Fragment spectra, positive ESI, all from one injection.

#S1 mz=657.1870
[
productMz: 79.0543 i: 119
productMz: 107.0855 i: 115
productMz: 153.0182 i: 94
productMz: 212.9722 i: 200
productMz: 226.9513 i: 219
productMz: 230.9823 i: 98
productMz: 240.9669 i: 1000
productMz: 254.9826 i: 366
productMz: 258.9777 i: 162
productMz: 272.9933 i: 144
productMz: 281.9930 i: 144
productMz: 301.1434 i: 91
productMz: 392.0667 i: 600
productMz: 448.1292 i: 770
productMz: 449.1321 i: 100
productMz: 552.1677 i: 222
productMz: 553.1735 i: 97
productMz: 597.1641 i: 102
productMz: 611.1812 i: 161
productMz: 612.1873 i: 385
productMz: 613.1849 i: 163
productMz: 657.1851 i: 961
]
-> Precursor loses CH2O2 to 611.1812. Fragments with one fitting formula: 107.0855 C8H11+, 79.0543 C6H7+. tR 4.9 min.

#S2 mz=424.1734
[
productMz: 323.1251 i: 245 id: C18H20NaO4+
productMz: 383.1460 i: 1000 id: C20H24NaO6+
productMz: 384.1494 i: 139
]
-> Tentative composition C22H27NNaO6+. Another ion of the same compound would help confirm this. tR 4.9 min.

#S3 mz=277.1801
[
productMz: 83.0491 i: 49 id: C5H7O+
productMz: 105.0700 i: 60 id: C8H9+
productMz: 111.0441 i: 1000 id: C6H7O2+
productMz: 147.1168 i: 155 id: C11H15+
productMz: 212.9719 i: 50
productMz: 226.9512 i: 76
productMz: 235.9879 i: 109
productMz: 277.1799 i: 332 id: precursor
]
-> Likely formula C17H24O3 ([M+H]+, ion C17H25O3+). tR 4.9 min.

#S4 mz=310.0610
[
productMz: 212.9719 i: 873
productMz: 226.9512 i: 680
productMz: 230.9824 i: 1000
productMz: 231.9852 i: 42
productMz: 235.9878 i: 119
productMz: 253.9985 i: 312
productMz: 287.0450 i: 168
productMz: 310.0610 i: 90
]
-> Reads as inorganic or metal-containing ion. tR 4.9 min.

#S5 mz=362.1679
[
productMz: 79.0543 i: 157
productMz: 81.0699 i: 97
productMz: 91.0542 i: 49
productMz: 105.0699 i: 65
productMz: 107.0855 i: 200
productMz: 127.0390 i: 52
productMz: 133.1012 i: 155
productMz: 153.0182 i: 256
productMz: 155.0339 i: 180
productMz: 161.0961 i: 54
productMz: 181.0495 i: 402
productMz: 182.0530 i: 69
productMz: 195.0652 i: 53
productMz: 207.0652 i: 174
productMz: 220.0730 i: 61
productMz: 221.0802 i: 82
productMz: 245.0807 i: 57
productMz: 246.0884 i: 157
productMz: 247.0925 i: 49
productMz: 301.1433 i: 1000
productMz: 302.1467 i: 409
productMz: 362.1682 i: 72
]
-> Likely formula C20H24O6 ([M+H]+, ion C20H25O6+). The selected precursor is its M+1 isotope peak. tR 4.9 min.

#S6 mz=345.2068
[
productMz: 81.0699 i: 64 id: C6H9+
productMz: 95.0492 i: 124 id: C6H7O+
productMz: 105.0700 i: 70 id: C8H9+
productMz: 107.0856 i: 90 id: C8H11+
productMz: 123.0441 i: 84 id: C7H7O2+
productMz: 133.1012 i: 119 id: C10H13+
productMz: 139.0391 i: 73 id: C7H7O3+
productMz: 141.0547 i: 76 id: C7H9O3+
productMz: 145.1013 i: 141 id: C11H13+
productMz: 147.1169 i: 151 id: C11H15+
productMz: 159.1169 i: 86 id: C12H15+
productMz: 165.0547 i: 360 id: C9H9O3+
productMz: 178.0839 i: 241
productMz: 187.1483 i: 118 id: C14H19+
productMz: 191.0704 i: 1000 id: C11H11O3+
productMz: 192.0738 i: 70
productMz: 224.0005 i: 154
productMz: 243.1381 i: 64 id: C16H19O2+
productMz: 285.1485 i: 251 id: C18H21O3+
productMz: 303.1594 i: 67 id: C18H23O4+
productMz: 309.1844 i: 65 id: C21H25O2+
productMz: 327.1956 i: 143 id: C21H27O3+
]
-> Tentative composition C21H29O4+. tR 4.9 min.

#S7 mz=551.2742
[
productMz: 105.0700 i: 69 id: C8H9+
productMz: 124.0759 i: 82 id: C7H10NO+
productMz: 133.1013 i: 68 id: C10H13+
productMz: 147.1170 i: 119 id: C11H15+
productMz: 172.0755 i: 74 id: C11H10NO+
productMz: 217.1222 i: 78 id: C14H17O2+
productMz: 233.1179 i: 67 id: C14H17O3+
productMz: 271.1445 i: 150 id: C16H19N2O2+
productMz: 274.1552 i: 116
productMz: 275.1371 i: 81
productMz: 299.0552 i: 117 id: C16H11O6+
productMz: 299.1390 i: 147 id: C17H19N2O3+
productMz: 299.2366 i: 65 id: C21H31O+
productMz: 317.1494 i: 178 id: C17H21N2O4+
productMz: 340.1908 i: 84 id: C21H26NO3+
productMz: 343.1569 i: 141 id: C23H21NO2+•
productMz: 346.1438 i: 72 id: C22H20NO3+
productMz: 388.1908 i: 90 id: C25H26NO3+
productMz: 406.2014 i: 86 id: C25H28NO4+
productMz: 434.1962 i: 65 id: C26H28NO5+
productMz: 533.2531 i: 138
productMz: 551.2730 i: 1000 id: precursor
]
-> Likely formula C31H38N2O7 ([M+H]+, ion C31H39N2O7+). tR 5.0 min.

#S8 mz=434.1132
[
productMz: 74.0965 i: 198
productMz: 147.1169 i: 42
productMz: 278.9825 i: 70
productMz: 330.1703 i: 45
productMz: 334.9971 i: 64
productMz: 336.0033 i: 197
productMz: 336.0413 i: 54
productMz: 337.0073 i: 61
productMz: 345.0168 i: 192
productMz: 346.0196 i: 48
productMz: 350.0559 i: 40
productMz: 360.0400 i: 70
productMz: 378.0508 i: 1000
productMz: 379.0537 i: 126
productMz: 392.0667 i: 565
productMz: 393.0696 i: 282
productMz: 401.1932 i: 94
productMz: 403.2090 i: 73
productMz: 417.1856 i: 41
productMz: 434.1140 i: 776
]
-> Precursor loses C3H6 to 392.0667, C4H8 to 378.0508. Fragments with one fitting formula: 74.0965 C4H12N+. tR 5.0 min.

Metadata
Organism or sample type: Alternaria
MS platform: Q Exactive
Study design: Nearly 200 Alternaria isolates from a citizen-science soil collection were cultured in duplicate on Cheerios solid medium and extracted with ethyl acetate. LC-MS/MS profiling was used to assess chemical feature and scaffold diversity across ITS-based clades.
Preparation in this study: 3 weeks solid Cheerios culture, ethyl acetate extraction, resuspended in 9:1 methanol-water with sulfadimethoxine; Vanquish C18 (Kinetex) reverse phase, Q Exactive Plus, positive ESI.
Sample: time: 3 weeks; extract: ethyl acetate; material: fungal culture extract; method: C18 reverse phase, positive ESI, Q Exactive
Project: Chemical and Genetic Fungal Diversity
